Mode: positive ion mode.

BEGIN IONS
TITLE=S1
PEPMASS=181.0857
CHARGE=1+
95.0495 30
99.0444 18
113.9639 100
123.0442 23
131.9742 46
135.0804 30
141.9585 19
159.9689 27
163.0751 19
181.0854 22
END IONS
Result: Tentative composition C10H13O3+. Retention time: 36 s.
Peak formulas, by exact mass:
181.0854 = C10H13O3+ precursor
163.0751 = C10H11O2+
123.0442 = C7H7O2+
99.0444 = C5H7O2+
95.0495 = C6H7O+

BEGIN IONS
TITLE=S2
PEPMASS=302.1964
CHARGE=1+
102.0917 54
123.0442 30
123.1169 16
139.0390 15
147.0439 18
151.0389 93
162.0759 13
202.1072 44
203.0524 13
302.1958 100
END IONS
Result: Tentatively CC1(C)CC(OC(=O)CCC(=O)O)CC(C)(C)N1CCO (C15H27NO5, [M+H]+). This scan alone may not settle the call. Retention time: 36 s.
Peak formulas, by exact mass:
302.1958 = C15H28NO5+ precursor
202.1072 = C9H16NO4+
162.0759 = C6H12NO4+
151.0389 = C8H7O3+
147.0439 = C9H7O2+
139.0390 = C7H7O3+
123.1169 = C9H15+
123.0442 = C7H7O2+
102.0917 = C5H12NO+
Chance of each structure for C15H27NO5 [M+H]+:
0.65 CC1(C)CC(OC(=O)CCC(=O)O)CC(C)(C)N1CCO
0.35 other

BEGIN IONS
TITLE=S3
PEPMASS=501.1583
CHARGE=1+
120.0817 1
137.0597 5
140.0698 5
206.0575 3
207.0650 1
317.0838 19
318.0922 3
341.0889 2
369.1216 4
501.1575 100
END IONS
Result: [M+Na]+ of C20H30O13; a weak lead is COc1cc(OC)c(OC2OC(COC3OCC(O)(CO)C3O)C(O)C(O)C2O)c(OC)c1 or something close to it. Retention time: 37 s.
Peak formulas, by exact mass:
501.1575 = C20H30NaO13+ precursor
317.0838 = C11H18NaO9+
207.0650 = C11H11O4+
206.0575 = C11H10O4+•
137.0597 = C8H9O2+

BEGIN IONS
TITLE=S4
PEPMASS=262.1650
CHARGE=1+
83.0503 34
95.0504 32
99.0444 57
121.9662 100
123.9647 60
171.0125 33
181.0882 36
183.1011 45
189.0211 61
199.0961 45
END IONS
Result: Tentative composition C12H24NO5+. This scan alone may not settle the call. Retention time: 37 s.

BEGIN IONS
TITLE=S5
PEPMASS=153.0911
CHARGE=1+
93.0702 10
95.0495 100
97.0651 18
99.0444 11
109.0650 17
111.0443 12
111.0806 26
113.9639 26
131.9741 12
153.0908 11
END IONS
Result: Ion C9H13O2+, likely [M+H]+ of C9H12O2; structure open. Retention time: 37 s.
Peak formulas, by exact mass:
111.0806 = C7H11O+
111.0443 = C6H7O2+
109.0650 = C7H9O+
99.0444 = C5H7O2+
97.0651 = C6H9O+
95.0495 = C6H7O+
93.0702 = C7H9+

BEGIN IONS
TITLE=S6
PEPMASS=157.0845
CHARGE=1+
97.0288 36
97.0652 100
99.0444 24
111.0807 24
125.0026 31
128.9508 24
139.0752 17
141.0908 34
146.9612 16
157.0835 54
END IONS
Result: Precursor loses H2O to 139.0752. Low-mass fragments fit 111.0807 C7H11O+, 99.0444 C5H7O2+, 97.0652 C6H9O+, 97.0288 C5H5O2+. Retention time: 38 s.

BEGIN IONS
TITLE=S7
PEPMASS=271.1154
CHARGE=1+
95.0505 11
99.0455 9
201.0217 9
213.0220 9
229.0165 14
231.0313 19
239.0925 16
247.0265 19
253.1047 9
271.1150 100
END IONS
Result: Precursor loses H2O to 253.1047. Retention time: 39 s.

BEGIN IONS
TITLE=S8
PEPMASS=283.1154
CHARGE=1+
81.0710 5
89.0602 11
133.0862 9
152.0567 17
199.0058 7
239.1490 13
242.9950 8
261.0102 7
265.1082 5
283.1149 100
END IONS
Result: Low-mass fragments fit 89.0602 C4H9O2+. Retention time: 39 s.

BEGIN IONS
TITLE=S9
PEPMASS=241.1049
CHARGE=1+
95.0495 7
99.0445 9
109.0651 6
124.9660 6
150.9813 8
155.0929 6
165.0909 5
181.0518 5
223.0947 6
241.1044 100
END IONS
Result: Tentative composition C10H18NaO5+. This ion alone may not settle the call. Retention time: 40 s.

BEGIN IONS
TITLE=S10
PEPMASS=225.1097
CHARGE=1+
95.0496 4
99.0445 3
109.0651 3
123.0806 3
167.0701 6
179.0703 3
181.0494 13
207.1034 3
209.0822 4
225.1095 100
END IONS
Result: Ion C10H18NaO4+, likely [M+Na]+ of C10H18O4; structure open. Retention time: 40 s.

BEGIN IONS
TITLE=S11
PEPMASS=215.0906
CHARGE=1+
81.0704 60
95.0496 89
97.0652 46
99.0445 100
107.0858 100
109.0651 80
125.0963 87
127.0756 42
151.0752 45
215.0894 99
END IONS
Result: Precursor loses CH2O2 + H2O to 151.0752. Low-mass fragments fit 127.0756 C7H11O2+, 109.0651 C7H9O+, 107.0858 C8H11+, 99.0445 C5H7O2+, 97.0652 C6H9O+, 95.0496 C6H7O+, 81.0704 C6H9+. Retention time: 41 s.

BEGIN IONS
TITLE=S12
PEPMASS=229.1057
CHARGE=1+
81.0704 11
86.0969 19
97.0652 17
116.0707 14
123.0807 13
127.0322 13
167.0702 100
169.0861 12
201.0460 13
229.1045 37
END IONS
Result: Precursor loses C2H4O2 to 169.0861. Low-mass fragments fit 97.0652 C6H9O+, 86.0969 C5H12N+, 81.0704 C6H9+. Retention time: 41 s.

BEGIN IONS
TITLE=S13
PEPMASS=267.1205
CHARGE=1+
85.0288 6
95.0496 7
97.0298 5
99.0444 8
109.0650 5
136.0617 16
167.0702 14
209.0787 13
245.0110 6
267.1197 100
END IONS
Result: Tentative composition C12H20NaO5+. This scan alone may not settle the call. Retention time: 41 s.

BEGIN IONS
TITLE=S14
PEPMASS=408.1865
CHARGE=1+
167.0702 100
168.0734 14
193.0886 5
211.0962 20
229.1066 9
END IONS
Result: [M+NH4]+ of C17H26O10; a weak lead is COc1cc(CC(O)CO)cc(OC)c1OC1OC(CO)C(O)C(O)C1O or something close to it. Retention time: 42 s.
Peak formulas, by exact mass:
229.1066 = C11H17O5+
211.0962 = C11H15O4+
167.0702 = C9H11O3+
Chance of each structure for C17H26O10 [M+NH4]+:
0.53 COc1cc(CC(O)CO)cc(OC)c1OC1OC(CO)C(O)C(O)C1O
0.10 Todatriol glucoside, COc1cc(CC(O)COC2OC(CO)C(O)C(O)C2O)cc(O)c1OC
0.06 COc1cc(CC(O)COC2OC(CO)C(O)C(O)C2O)cc(OC)c1O
0.31 other

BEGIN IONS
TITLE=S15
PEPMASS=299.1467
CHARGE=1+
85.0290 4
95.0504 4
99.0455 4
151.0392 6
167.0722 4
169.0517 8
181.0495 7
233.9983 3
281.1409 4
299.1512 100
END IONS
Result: Low-mass fragments fit 85.0290 C4H5O2+. Retention time: 43 s.

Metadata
Listed for the study as a whole: Homo sapiens, environmental samples
MS platform: Orbitrap (Q-Exactive)
Preparation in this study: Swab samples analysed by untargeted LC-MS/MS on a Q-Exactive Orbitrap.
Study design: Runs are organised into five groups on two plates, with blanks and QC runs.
This injection: material: swab
